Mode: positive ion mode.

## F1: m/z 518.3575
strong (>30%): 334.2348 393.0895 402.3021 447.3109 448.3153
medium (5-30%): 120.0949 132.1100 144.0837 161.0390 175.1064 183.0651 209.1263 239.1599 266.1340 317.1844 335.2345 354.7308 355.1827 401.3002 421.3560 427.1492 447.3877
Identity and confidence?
Ion C27H49N3NaO5+, likely [M+Na]+ of C27H49N3O5; structure open. This ion alone may not settle the call. RT = 6.6 min.
Assigned peaks: 183.0651 C9H11O4+; 209.1263 C9H18N2NaO2+; 239.1599 C9H23N2O5+; 317.1844 C16H26N2NaO3+; 402.3021 C25H40NO3+ (loss of C2H9N2NaO2)

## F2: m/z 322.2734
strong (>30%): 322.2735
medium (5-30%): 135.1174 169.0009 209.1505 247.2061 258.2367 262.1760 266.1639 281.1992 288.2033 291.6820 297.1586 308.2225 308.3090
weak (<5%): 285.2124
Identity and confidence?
The ion is C20H36NO2+. RT = 6.9 min

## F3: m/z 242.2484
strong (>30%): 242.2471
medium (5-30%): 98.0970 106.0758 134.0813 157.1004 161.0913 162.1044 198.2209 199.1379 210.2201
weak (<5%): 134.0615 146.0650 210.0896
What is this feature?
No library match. No confident formula. Small ions: 98.0970 C6H12N+. RT = 7.6 min

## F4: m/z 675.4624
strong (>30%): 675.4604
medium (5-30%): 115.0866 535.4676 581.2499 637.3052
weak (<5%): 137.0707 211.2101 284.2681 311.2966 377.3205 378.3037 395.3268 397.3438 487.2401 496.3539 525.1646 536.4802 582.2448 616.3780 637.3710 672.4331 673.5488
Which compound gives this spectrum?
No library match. No confident formula. Small ions: 115.0866 C5H11N2O+. RT = 7.7 min

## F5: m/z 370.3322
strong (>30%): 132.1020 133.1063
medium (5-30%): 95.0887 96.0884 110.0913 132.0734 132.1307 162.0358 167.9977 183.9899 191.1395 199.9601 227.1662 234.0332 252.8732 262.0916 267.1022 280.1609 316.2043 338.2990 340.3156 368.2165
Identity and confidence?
The ion is C22H44NO3+. RT = 7.7 min

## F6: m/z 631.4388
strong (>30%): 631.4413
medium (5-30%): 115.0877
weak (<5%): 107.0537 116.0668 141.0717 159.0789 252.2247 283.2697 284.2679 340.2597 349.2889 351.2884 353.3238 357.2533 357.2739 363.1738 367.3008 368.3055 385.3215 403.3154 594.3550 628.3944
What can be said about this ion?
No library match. No confident formula. Small ions: 115.0877 C5H11N2O+. RT = 7.7 min

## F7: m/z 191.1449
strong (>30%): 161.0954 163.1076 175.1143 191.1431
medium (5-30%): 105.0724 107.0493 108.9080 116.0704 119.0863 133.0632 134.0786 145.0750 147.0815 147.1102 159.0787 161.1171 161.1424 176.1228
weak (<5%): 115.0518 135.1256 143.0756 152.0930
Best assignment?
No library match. No confident formula. Small ions: 119.0863 C9H11+. RT = 7.7 min

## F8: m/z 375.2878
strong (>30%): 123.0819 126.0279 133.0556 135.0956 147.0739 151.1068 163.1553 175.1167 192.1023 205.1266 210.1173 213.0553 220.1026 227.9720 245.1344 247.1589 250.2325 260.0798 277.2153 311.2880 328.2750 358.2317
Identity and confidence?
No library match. No confident formula. Small ions: 163.1553 C6H19N4O+, 151.1068 C5H15N2O3+. RT = 7.7 min

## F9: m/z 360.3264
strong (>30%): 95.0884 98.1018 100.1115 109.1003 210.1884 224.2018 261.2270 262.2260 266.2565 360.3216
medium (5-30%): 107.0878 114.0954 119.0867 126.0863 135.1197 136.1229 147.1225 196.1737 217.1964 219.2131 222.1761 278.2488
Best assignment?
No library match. No confident formula. Small ions: 119.0867 C9H11+, 100.1115 C6H14N+. RT = 7.9 min

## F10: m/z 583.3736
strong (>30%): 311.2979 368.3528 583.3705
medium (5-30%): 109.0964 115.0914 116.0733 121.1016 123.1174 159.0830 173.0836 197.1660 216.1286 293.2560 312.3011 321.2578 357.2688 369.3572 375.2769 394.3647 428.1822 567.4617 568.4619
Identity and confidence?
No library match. No confident formula. Small ions: 123.1174 C9H15+, 121.1016 C9H13+. RT = 8.0 min

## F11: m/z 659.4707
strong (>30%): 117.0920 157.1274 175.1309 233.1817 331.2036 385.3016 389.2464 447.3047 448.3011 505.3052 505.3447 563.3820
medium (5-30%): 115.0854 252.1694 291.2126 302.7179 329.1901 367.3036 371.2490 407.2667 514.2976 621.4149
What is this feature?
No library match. No confident formula. Small ions: 117.0920 C6H13O2+, 115.0854 C5H11N2O+. RT = 8.1 min

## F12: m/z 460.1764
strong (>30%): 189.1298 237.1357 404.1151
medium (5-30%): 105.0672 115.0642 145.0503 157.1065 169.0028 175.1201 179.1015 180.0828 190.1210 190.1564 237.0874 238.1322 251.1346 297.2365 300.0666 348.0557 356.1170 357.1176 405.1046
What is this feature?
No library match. No confident formula. Mass differences fit C4H8 to 404.1151. RT = 8.2 min

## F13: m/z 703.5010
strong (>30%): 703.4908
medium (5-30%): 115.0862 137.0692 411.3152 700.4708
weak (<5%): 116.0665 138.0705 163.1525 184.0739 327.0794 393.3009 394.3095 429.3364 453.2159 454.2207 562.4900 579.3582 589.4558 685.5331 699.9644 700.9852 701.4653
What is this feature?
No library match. No confident formula. Small ions: 115.0862 C5H11N2O+. RT = 8.2 min

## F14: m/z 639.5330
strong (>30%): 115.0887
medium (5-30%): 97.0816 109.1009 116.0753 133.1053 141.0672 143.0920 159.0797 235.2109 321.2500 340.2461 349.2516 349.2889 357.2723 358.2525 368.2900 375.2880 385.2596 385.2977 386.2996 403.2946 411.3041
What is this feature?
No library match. No confident formula. Small ions: 143.0920 C5H11N4O+, 109.1009 C8H13+. RT = 9.0 min

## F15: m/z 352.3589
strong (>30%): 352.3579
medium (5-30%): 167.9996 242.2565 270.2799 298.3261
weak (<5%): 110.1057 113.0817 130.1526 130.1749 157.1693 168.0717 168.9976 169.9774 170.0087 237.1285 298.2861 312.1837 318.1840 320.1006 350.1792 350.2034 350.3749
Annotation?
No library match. No confident formula. Mass differences fit 3 H2O to 298.3261. RT = 9.0 min

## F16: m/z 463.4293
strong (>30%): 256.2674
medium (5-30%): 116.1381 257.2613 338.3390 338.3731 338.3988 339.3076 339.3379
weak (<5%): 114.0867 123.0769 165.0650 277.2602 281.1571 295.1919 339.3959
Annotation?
Tentative composition C29H55N2O2+. This scan alone may not settle the call. Much of the strong signal is not assigned to this ion. RT = 9.2 min

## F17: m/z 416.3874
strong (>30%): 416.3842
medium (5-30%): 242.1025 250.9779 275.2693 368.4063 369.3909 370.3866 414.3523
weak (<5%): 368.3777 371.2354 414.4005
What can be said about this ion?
Tentative composition C26H51NNaO+. This ion alone may not settle the call. RT = 9.3 min

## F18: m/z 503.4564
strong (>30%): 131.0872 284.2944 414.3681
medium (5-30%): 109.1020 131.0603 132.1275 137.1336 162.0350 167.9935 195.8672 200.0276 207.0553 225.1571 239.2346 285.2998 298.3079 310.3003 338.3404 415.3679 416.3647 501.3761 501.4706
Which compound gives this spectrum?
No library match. No confident formula. Small ions: 137.1336 C10H17+, 131.0603 C8H7N2+, 109.1020 C8H13+. RT = 9.5 min

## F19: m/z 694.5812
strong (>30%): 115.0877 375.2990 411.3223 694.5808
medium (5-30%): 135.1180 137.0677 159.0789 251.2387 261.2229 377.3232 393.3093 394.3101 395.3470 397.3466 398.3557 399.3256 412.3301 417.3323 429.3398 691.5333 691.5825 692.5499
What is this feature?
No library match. No confident formula. Small ions: 135.1180 C10H15+, 115.0877 C5H11N2O+. RT = 9.7 min

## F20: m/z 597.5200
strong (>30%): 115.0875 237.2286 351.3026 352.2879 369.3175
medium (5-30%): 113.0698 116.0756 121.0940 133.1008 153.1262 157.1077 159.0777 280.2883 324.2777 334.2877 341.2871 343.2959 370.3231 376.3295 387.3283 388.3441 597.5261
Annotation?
[M+H]+ of C35H68N2O5; a weak lead is NAOrn 14:0/16:0, CCCCCCCCCCCCCC(=O)OC(CCCCCCCC)CCCCCCC(=O)NC(CCCN)C(=O)O or something close to it. Class: Carboxylic acids and derivatives. RT = 9.8 min.
Possible structures for C35H68N2O5 [M+H]+ (probability): CCCCCCCCCCCCCCCC(=O)OC(CCCCCC)CCCCCCC(=O)NC(CCCN)C(=O)O 0.18; NAOrn 14:0/16:0, CCCCCCCCCCCCCC(=O)OC(CCCCCCCC)CCCCCCC(=O)NC(CCCN)C(=O)O 0.04; something else 0.78
Assigned peaks: 113.0698 C5H9N2O+; 115.0875 C5H11N2O+; 133.1008 C10H13+; 159.0777 C6H11N2O3+; 334.2877 C22H38O2+•; 343.2959 C19H39N2O3+; 351.3026 C21H39N2O2+; 388.3441 C22H46NO4+; 597.5261 C35H69N2O5+ (precursor)

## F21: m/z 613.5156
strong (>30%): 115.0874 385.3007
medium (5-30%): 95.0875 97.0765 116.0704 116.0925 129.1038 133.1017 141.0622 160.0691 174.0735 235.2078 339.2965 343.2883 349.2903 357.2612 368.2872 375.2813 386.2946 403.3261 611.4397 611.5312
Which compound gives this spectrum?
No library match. No confident formula. Small ions: 133.1017 C10H13+, 116.0704 C5H10NO2+, 115.0874 C5H11N2O+, 97.0765 C5H9N2+. RT = 9.9 min

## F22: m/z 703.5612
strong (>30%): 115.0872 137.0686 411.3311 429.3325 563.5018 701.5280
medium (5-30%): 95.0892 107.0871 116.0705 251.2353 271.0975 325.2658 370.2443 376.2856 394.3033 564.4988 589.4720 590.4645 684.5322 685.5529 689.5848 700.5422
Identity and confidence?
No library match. Tentative formulas, best first: C42H75N2O6+ (score 0.16, explains 80%). Mass differences fit H2O to 685.5529. Small ions: 116.0705 C5H10NO2+, 115.0872 C5H11N2O+. RT = 9.9 min

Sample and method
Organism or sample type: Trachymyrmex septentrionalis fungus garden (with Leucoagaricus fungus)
Mass spectrometer: maXis
Sample metadata: method: UPLC C18 reversed phase, maXis Q-TOF, ESI positive; material: fungus garden; latitude and longitude as deposited: 34.58 N, 78.45 W; health: healthy; extract: dichloromethane-methanol 2:1; setting: North Carolina (colony collection site)
Study: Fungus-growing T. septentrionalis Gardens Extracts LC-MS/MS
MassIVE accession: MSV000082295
